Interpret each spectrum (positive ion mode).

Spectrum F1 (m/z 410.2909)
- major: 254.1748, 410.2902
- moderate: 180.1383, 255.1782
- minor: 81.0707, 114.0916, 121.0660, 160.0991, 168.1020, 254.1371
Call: Ion formula probably C23H40NO5+. A better scan would help confirm this. Confidence 0.77. Elutes at 3.9 min.
Peaks: 410.2902 C23H40NO5+ (precursor) | 254.1748 C14H24NO3+ | 180.1383 C11H18NO+ | 168.1020 C9H14NO2+ | 114.0916 C6H12NO+

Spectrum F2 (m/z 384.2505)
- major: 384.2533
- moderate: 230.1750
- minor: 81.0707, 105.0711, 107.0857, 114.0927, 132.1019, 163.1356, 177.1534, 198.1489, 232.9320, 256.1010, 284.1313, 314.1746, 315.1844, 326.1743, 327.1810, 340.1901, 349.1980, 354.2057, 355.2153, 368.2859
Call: Ion formula probably C24H34NO3+. Confidence 0.72. Elutes at 3.9 min.
Peaks: 384.2533 C24H34NO3+ (precursor) | 354.2057 C22H28NO3+ | 340.1901 C21H26NO3+ | 327.1810 C20H25NO3+• | 326.1743 C20H24NO3+ | 314.1746 C19H24NO3+ | 230.1750 C12H24NO3+ | 198.1489 C11H20NO2+ | 163.1356 C11H17N+• | 132.1019 C6H14NO2+ | 107.0857 C8H11+ | 105.0711 C8H9+ | 81.0707 C6H9+

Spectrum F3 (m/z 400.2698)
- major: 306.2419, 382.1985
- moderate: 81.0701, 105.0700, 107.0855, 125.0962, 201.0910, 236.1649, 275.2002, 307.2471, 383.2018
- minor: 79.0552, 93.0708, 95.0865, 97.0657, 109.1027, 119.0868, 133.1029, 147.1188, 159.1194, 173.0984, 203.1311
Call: Ion formula probably C21H38NO6+. Confidence 0.81. Elutes at 3.9 min.
Peaks: 306.2419 C19H32NO2+ | 275.2002 C18H27O2+ | 236.1649 C14H22NO2+ | 203.1311 C13H17NO+• | 201.0910 C13H13O2+ | 125.0962 C8H13O+ | 107.0855 C8H11+ | 105.0700 C8H9+ | 97.0657 C6H9O+ | 95.0865 C7H11+ | 93.0708 C7H9+ | 81.0701 C6H9+ | 79.0552 C6H7+

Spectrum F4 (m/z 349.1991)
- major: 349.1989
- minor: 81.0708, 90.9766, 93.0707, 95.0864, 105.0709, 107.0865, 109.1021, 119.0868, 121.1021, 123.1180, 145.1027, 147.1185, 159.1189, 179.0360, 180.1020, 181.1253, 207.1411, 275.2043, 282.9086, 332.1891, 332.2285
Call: Ion formula probably C20H29O5+. A better scan would help confirm this. Elutes at 3.9 min.

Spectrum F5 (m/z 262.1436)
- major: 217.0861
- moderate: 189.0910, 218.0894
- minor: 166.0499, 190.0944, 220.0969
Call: Ion formula probably C15H20NO3+. Confidence 0.80. Elutes at 3.9 min.
Peaks: 217.0861 C13H13O3+ | 189.0910 C12H13O2+ | 166.0499 C8H8NO3+

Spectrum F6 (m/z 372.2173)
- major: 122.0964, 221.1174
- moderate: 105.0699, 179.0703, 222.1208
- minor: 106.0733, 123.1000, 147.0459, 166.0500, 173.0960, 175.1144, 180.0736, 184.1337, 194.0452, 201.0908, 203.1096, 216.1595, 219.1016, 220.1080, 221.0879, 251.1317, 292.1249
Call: Low-mass fragments fit 122.0964 C8H12N+, 105.0699 C8H9+. Elutes at 3.9 min.

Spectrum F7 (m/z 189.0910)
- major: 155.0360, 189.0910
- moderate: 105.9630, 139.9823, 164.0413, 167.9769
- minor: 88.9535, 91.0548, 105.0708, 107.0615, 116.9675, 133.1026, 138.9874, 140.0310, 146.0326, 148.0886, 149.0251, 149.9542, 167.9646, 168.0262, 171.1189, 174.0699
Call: The ion is C12H13O2+. Possibly formed in the source. Some main peaks are unassigned, so the spectrum may be mixed. Elutes at 3.9 min.

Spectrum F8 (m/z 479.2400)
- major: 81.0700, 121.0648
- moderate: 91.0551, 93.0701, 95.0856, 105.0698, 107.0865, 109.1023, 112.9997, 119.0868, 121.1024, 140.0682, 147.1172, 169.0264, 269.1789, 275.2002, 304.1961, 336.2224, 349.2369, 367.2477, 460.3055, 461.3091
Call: Low-mass fragments fit 147.1172 C11H15+, 121.1024 C9H13+, 119.0868 C9H11+, 109.1023 C8H13+, 107.0865 C8H11+, 105.0698 C8H9+, 95.0856 C7H11+, 93.0701 C7H9+, 91.0551 C7H7+, 81.0700 C6H9+. Commonly read as 91.0551 (benzyl or tropylium), though other structures fit. Elutes at 3.9 min.

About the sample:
Sample origin: Zea mays with Bacillus subtilis
MS platform: Q-Exactive
Preparation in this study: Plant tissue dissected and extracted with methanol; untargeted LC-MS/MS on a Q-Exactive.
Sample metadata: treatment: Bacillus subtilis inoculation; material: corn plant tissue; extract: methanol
Data set: Corn-Bacillus Interaction V
